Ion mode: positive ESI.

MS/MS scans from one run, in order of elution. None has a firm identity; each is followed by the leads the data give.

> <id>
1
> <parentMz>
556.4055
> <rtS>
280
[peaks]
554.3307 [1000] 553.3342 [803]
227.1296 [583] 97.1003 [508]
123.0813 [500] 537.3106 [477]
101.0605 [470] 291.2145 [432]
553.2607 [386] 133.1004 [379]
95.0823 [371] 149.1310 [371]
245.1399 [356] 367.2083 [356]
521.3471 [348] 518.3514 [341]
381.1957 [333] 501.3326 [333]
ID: Small ions: 133.1004 C10H13+, 97.1003 C7H13+.

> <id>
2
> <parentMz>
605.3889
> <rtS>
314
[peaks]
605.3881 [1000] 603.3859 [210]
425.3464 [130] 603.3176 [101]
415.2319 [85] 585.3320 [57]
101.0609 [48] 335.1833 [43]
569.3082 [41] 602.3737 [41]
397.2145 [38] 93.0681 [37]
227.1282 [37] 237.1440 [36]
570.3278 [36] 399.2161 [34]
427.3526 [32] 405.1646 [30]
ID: Tentative composition C29H58NaO11+. This ion alone may not settle the call.

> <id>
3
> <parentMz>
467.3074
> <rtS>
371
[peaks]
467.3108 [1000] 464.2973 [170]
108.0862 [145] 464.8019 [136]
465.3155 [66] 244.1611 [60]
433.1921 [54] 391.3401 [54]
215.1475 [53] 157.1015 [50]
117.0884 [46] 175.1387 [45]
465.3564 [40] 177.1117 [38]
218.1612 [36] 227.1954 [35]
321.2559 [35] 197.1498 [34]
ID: Small ions: 157.1015 C12H13+.

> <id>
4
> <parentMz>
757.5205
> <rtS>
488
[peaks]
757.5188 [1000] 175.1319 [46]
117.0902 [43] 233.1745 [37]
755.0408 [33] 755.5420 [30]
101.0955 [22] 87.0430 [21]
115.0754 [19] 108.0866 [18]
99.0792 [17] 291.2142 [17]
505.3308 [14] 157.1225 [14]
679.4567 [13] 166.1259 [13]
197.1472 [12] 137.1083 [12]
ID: Small ions: 157.1225 C9H17O2+, 115.0754 C6H11O2+.

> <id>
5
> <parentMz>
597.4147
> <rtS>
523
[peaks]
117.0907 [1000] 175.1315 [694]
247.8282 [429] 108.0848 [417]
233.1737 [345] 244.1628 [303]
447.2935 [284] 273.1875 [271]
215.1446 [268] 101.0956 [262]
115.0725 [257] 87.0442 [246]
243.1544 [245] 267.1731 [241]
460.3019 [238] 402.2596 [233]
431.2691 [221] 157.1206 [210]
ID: Small ions: 117.0907 C6H13O2+, 87.0442 C4H7O2+.

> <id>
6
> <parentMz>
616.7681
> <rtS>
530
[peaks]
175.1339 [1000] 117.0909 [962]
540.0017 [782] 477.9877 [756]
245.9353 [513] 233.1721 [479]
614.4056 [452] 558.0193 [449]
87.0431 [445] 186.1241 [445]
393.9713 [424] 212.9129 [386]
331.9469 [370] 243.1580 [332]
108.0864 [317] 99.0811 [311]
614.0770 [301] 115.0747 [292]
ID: Small ions: 117.0909 C6H13O2+.

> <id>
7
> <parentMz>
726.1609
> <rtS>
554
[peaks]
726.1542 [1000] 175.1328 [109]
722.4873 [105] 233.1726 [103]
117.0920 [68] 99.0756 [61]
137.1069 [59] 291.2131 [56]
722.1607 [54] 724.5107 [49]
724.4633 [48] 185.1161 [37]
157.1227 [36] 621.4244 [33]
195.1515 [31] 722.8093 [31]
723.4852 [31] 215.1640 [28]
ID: Small ions: 157.1227 C9H17O2+, 137.1069 C8H13N2+.

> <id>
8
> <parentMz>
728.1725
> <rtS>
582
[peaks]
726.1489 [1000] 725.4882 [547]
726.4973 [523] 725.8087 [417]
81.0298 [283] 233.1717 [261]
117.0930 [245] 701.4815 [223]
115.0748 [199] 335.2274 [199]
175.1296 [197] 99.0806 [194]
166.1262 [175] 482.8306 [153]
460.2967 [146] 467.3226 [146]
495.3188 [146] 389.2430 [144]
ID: Small ions: 99.0806 C6H11O+.

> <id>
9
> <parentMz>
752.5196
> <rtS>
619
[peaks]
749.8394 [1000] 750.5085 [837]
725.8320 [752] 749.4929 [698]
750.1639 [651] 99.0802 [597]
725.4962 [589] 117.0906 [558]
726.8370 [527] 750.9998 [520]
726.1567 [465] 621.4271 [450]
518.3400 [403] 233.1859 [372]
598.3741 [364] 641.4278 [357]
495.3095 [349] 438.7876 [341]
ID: Tentative composition C42H75NO8P+. A better scan would help confirm this.
